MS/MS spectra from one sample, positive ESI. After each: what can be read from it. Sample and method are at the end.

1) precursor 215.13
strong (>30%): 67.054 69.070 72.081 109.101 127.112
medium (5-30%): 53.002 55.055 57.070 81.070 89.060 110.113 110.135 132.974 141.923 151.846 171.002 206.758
Small ions: 109.101 C8H13+, 81.070 C6H9+, 72.081 C4H10N+, 69.070 C5H9+, 67.054 C5H7+, 57.070 C4H9+, 55.055 C4H7+. No confident formula. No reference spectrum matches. tR 30.5 min.

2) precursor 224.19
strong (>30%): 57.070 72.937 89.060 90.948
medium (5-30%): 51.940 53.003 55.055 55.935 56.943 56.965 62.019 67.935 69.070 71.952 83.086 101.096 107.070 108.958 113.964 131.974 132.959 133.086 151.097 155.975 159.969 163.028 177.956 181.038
No confident formula. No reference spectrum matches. tR 30.4 min.

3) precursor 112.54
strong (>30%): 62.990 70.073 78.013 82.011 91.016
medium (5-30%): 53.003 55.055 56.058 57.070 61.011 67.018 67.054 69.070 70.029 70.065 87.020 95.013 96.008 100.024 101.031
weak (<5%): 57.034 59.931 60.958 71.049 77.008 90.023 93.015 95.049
No confident formula. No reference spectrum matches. tR 30.5 min.

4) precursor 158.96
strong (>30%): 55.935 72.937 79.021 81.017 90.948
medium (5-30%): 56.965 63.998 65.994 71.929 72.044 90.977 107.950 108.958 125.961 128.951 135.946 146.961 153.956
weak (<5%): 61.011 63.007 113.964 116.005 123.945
Reads as inorganic or metal-containing ion. tR 30.5 min.

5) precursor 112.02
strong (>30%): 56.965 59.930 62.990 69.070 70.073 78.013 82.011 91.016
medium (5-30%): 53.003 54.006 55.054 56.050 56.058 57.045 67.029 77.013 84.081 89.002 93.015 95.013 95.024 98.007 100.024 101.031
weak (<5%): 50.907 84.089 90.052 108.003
No confident formula. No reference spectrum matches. tR 30.3 min.

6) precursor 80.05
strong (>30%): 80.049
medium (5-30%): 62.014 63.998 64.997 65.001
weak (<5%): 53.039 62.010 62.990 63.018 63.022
Small ions: 53.039 C4H5+. No confident formula. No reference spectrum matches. tR 30.7 min.

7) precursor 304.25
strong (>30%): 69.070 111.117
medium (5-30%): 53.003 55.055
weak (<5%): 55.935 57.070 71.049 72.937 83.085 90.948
Small ions: 111.117 C8H15+, 69.070 C5H9+, 55.055 C4H7+. No confident formula. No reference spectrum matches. tR 30.4 min.

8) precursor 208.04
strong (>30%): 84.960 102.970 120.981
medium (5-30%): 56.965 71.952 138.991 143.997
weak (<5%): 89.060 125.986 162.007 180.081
Reads as inorganic or metal-containing ion. tR 30.2 min.

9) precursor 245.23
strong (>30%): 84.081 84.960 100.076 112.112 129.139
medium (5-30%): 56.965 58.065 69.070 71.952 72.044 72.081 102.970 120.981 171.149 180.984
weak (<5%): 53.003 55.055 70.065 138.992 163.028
No confident formula. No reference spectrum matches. tR 30.6 min.

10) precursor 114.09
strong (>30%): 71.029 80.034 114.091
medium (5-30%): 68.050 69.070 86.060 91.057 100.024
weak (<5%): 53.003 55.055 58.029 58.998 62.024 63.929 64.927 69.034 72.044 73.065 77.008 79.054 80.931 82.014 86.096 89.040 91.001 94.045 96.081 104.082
Small ions: 96.081 C6H10N+, 86.060 C4H8NO+, 69.070 C5H9+, 69.034 C4H5O+, 68.050 C4H6N+, 55.055 C4H7+. No confident formula. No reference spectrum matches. tR 30.4 min.

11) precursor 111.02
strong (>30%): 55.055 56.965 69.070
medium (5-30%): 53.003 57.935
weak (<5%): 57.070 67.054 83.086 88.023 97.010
No confident formula. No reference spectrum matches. tR 30.4 min.

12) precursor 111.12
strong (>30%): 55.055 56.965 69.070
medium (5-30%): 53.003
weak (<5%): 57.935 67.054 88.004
No confident formula. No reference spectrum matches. tR 30.6 min.

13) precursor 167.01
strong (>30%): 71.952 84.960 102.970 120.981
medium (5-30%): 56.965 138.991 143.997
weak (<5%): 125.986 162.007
Reads as inorganic or metal-containing ion. tR 30.4 min.

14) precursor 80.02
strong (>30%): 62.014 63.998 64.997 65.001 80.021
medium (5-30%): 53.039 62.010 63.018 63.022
No confident formula. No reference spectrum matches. tR 30.3 min.

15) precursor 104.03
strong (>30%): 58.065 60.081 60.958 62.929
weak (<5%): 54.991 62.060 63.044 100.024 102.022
No confident formula. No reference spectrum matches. tR 30.5 min.

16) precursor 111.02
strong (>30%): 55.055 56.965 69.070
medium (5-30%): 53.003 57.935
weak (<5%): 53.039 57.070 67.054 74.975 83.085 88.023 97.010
No confident formula. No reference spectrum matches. tR 30.8 min.

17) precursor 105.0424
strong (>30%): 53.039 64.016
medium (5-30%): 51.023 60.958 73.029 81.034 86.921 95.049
Small ions: 73.029 C3H5O2+, 53.039 C4H5+, 51.023 C4H3+. No confident formula. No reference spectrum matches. tR 30.3 min.

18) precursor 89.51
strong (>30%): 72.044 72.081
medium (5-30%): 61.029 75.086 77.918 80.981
No confident formula. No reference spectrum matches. tR 30.6 min.

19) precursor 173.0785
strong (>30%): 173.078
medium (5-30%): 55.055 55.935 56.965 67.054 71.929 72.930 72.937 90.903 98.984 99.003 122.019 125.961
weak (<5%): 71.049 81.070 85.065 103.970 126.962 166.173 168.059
No confident formula. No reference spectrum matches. tR 30.3 min.

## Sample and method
MS platform: Q Exactive
Sample: material: metabolite standard mixture 3 (sugars, organic acids, phosphates, nucleotides); method: MS/MS fragmentation, positive mode; run type: standard
Data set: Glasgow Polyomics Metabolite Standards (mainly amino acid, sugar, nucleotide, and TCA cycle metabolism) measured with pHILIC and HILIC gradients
